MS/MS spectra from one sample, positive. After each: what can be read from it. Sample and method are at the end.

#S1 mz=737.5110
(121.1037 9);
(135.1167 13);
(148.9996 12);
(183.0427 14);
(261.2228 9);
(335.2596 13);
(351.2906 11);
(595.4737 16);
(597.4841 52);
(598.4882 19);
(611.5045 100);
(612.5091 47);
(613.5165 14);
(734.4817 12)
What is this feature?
Likely formula C42H73O8P ([M+H]+, ion C42H74O8P+). Likely class: Glycerophospholipids. Elutes at 9.8 min.
Peak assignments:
- 135.1167 C10H15+
- 335.2596 C21H35O3+
- 351.2906 C22H39O3+
- 613.5165 C40H69O4+
Chance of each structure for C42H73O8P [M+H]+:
- CCC=CCC=CCC=CCCCCCCCC(=O)OC(COC(=O)CCCCCCCC=CCC=CCCCCCC)COP(=O)(O)OCC, p=0.30
- CCC=CCC=CCC=CCCCCCCCCCC(=O)OC(COC(=O)CCCCCCCC=CCC=CCCCC)COP(=O)(O)OCC, p=0.04
- not listed, p=0.66

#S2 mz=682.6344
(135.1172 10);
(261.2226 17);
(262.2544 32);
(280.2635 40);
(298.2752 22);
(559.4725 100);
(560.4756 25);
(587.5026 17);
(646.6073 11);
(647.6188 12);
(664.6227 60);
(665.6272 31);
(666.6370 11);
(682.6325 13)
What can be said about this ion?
The ion is C42H84NO5+. Likely class: Sphingolipids. Elutes at 9.8 min.
Peak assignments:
- 135.1172 C10H15+
- 262.2544 C18H32N+
- 280.2635 C18H34NO+
- 298.2752 C18H36NO2+
- 664.6227 C42H82NO4+ (loss of H2O)
- 682.6325 precursor

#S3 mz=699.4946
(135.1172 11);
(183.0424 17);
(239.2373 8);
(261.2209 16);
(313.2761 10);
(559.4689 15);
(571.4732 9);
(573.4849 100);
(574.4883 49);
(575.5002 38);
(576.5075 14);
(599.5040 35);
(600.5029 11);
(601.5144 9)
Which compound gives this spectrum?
[M+H]+ of C39H71O8P; a weak lead is CCC=CCC=CCC=CCCCCCCCC(=O)OC(COC(=O)CCCCCCCCCCCCCCC)COP(=O)(O)OCC or something close to it. Elutes at 9.9 min.
Peak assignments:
- 135.1172 C10H15+
- 183.0424 C5H12O5P+
- 239.2373 C16H31O+
- 559.4689 C36H63O4+
- 571.4732 C37H63O4+
- 575.5002 C37H67O4+
- 576.5075 C37H68O4+•
- 599.5040 C39H67O4+ (loss of H5O4P)
- 601.5144 C39H69O4+ (loss of H3PO4)
Chance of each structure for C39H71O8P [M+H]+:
- CCC=CCC=CCC=CCCCCCCCC(=O)OC(COC(=O)CCCCCCCCCCCCCCC)COP(=O)(O)OCC, p=0.65
- CCC=CCC=CCC=CCCCCCCCC(=O)OCC(COP(=O)(O)OCC)OC(=O)CCCCCCCCCCCCCCC (in silico), p=0.04
- not listed, p=0.31

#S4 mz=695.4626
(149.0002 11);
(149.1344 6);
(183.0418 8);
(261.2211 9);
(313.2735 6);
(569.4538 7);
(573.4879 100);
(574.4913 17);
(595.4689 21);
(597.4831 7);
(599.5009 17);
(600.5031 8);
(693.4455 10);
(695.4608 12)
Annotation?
Best ion formula, uncertain: C37H69NaO8P+. Elutes at 9.9 min.
Peak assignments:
- 313.2735 C19H37O3+
- 597.4831 C37H66NaO4+ (loss of H3PO4)
- 599.5009 C37H68NaO4+ (loss of HO4P)
- 695.4608 precursor
Chance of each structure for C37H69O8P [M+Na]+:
- CCCCCCC=CCCCCCCCC(=O)OCC(COP(=O)(O)OCC)OC(=O)CCCCCCCC=CCCCCCC, p=0.11
- not listed, p=0.89

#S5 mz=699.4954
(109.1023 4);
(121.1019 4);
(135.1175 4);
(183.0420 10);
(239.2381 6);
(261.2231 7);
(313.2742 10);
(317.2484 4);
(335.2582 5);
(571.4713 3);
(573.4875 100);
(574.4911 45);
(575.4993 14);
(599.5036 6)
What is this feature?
[M+H]+ of C39H71O8P; a weak lead is CCC=CCC=CCC=CCCCCCCCC(=O)OC(COC(=O)CCCCCCCCCCCCCCC)COP(=O)(O)OCC or something close to it. Likely class: Glycerophospholipids. Elutes at 9.9 min.
Peak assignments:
- 135.1175 C10H15+
- 183.0420 C5H12O5P+
- 239.2381 C16H31O+
- 313.2742 C19H37O3+
- 317.2484 C21H33O2+
- 335.2582 C21H35O3+
- 575.4993 C37H67O4+
- 599.5036 C39H67O4+ (loss of H5O4P)
Chance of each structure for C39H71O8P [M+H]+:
- CCC=CCC=CCC=CCCCCCCCC(=O)OC(COC(=O)CCCCCCCCCCCCCCC)COP(=O)(O)OCC, p=0.67
- CCC=CCC=CCC=CCCCCCCCC(=O)OCC(COP(=O)(O)OCC)OC(=O)CCCCCCCCCCCCCCC (in silico), p=0.04
- not listed, p=0.29

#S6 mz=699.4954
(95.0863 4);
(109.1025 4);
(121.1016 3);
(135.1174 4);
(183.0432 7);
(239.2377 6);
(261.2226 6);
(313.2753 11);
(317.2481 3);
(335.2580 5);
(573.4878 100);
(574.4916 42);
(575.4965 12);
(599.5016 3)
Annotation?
[M+H]+ of C39H71O8P; a weak lead is CCC=CCC=CCC=CCCCCCCCC(=O)OC(COC(=O)CCCCCCCCCCCCCCC)COP(=O)(O)OCC or something close to it. Likely class: Glycerophospholipids. Elutes at 10.0 min.
Peak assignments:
- 135.1174 C10H15+
- 183.0432 C12H7O2+
- 239.2377 C16H31O+
- 313.2753 C19H37O3+
- 335.2580 C21H35O3+
Chance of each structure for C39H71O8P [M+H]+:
- CCC=CCC=CCC=CCCCCCCCC(=O)OC(COC(=O)CCCCCCCCCCCCCCC)COP(=O)(O)OCC, p=0.68
- CCC=CCC=CCC=CCCCCCCCC(=O)OCC(COP(=O)(O)OCC)OC(=O)CCCCCCCCCCCCCCC (in silico), p=0.04
- not listed, p=0.28

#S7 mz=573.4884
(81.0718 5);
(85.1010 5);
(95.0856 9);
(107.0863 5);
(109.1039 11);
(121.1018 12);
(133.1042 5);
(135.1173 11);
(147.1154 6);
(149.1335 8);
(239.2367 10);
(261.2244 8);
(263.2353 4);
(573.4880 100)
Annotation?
Best ion formula, uncertain: C37H65O4+. Elutes at 10.0 min.
Peak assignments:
- 85.1010 C6H13+
- 95.0856 C7H11+
- 107.0863 C8H11+
- 135.1173 C10H15+
- 149.1335 C11H17+
- 239.2367 C16H31O+
- 263.2353 C18H31O+

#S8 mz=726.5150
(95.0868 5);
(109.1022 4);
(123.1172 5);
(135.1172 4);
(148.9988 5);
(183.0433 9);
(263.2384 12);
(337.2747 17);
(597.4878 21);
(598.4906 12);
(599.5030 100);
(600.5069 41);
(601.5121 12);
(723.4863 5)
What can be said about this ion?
[M+H]+ of C41H73O8P; a weak lead is CCC=CCC=CCC=CCCCCCC(=O)OC(COC(=O)CCCCCCCCCC=CCCCCCCCC)COP(=O)(O)OCC or something close to it. The selected precursor is its M+1 isotope peak. Elutes at 10.0 min.

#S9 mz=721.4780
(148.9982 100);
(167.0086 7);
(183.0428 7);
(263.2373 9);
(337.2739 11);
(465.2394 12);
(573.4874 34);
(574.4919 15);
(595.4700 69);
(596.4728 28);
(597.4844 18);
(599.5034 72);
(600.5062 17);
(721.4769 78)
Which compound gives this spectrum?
Likely formula C39H71O8P ([M+Na]+, ion C39H71NaO8P+). Likely class: Glycerophospholipids. Elutes at 10.0 min.
Peak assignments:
- 167.0086 C2H9NaO5P+
- 263.2373 C18H31O+
- 337.2739 C21H37O3+
- 465.2394 C23H39NaO6P+
- 597.4844 C37H66NaO4+
- 599.5034 C37H68NaO4+
- 721.4769 precursor
Chance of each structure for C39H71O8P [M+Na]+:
- CCC=CCC=CCC=CCCCCCCCC(=O)OC(COC(=O)CCCCCCCCCCCCCCC)COP(=O)(O)OCC, p=0.30
- CCCCCC=CCCCCCCCC(=O)OCC(COP(=O)(O)OCC)OC(=O)CCCCCCCC=CCC=CCCCCCC, p=0.05
- CCC=CCC=CCC=CCCCCCCCCCC(=O)OC(COC(=O)CCCCCCCCCCCCC)COP(=O)(O)OCC, p=0.04
- not listed, p=0.61

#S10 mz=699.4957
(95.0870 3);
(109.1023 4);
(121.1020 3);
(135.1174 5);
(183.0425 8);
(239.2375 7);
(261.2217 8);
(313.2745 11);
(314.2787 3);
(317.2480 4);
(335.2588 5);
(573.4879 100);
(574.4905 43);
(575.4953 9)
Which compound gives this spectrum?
[M+H]+ of C39H71O8P; a weak lead is CCC=CCC=CCC=CCCCCCCCC(=O)OC(COC(=O)CCCCCCCCCCCCCCC)COP(=O)(O)OCC or something close to it. Elutes at 10.0 min.
Peak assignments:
- 135.1174 C10H15+
- 183.0425 C5H12O5P+
- 239.2375 C16H31O+
- 313.2745 C19H37O3+
- 317.2480 C21H33O2+
- 335.2588 C21H35O3+
Chance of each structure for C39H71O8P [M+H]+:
- CCC=CCC=CCC=CCCCCCCCC(=O)OC(COC(=O)CCCCCCCCCCCCCCC)COP(=O)(O)OCC, p=0.68
- CCC=CCC=CCC=CCCCCCCCC(=O)OCC(COP(=O)(O)OCC)OC(=O)CCCCCCCCCCCCCCC (in silico), p=0.04
- not listed, p=0.28

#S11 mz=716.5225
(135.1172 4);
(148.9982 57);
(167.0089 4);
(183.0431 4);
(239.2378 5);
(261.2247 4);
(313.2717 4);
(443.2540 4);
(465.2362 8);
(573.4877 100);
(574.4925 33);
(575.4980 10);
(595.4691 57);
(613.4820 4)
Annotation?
Best ion formula, uncertain: C39H75NO8P+. Elutes at 10.1 min.
Peak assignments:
- 135.1172 C10H15+
- 183.0431 C12H7O2+
- 239.2378 C16H31O+
- 595.4691 C32H68O7P+
Chance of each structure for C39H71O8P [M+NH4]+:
- CCC=CCC=CCC=CCCCCCCCC(=O)OC(COC(=O)CCCCCCCCCCCCCCC)COP(=O)(O)OCC, p=0.30
- not listed, p=0.70

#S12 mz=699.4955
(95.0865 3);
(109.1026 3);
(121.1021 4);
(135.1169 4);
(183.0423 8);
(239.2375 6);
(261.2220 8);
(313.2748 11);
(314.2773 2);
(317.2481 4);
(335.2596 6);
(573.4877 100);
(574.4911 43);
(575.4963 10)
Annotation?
[M+H]+ of C39H71O8P; a weak lead is CCC=CCC=CCC=CCCCCCCCC(=O)OC(COC(=O)CCCCCCCCCCCCCCC)COP(=O)(O)OCC or something close to it. Likely class: Glycerophospholipids. Elutes at 10.1 min.
Peak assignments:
- 183.0423 C5H12O5P+
- 239.2375 C16H31O+
- 313.2748 C19H37O3+
- 335.2596 C21H35O3+
Chance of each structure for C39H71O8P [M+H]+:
- CCC=CCC=CCC=CCCCCCCCC(=O)OC(COC(=O)CCCCCCCCCCCCCCC)COP(=O)(O)OCC, p=0.68
- CCC=CCC=CCC=CCCCCCCCC(=O)OCC(COP(=O)(O)OCC)OC(=O)CCCCCCCCCCCCCCC (in silico), p=0.04
- not listed, p=0.28

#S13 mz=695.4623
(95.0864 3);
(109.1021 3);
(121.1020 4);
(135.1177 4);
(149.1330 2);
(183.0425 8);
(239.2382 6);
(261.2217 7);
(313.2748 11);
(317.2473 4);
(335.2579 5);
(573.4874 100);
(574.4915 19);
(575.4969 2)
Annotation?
Best ion formula, uncertain: C37H69NaO8P+. This spectrum alone may not be enough to confirm it. Elutes at 10.1 min.
Peak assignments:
- 239.2382 C16H31O+
- 313.2748 C19H37O3+

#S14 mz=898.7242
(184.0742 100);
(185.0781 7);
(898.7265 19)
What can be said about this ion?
Likely the lipid PC 44:2 (C52H100NO8P, [M+H]+). Elutes at 10.1 min.
Peak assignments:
- 184.0742 C5H15NO4P+
- 898.7265 precursor

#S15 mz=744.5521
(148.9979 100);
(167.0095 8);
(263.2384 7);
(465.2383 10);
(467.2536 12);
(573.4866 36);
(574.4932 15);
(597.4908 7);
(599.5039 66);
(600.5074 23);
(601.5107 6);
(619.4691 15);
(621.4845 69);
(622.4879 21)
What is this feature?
Best ion formula, uncertain: C41H79NO8P+. This scan alone may not settle the call. Elutes at 10.2 min.
Peak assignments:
- 167.0095 C4H8O5P+
- 263.2384 C18H31O+
- 597.4908 C39H65O4+
- 599.5039 C39H67O4+
- 619.4691 C34H68O7P+
- 621.4845 C34H70O7P+

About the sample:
Acquired on: maXis
Run type: blank
Method: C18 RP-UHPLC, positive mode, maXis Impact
Data set: GFOP - Food - Plate20 fruit/veg
Keywords: Global FoodOmics, GFOP, food, fruit, vegetable, metabolome
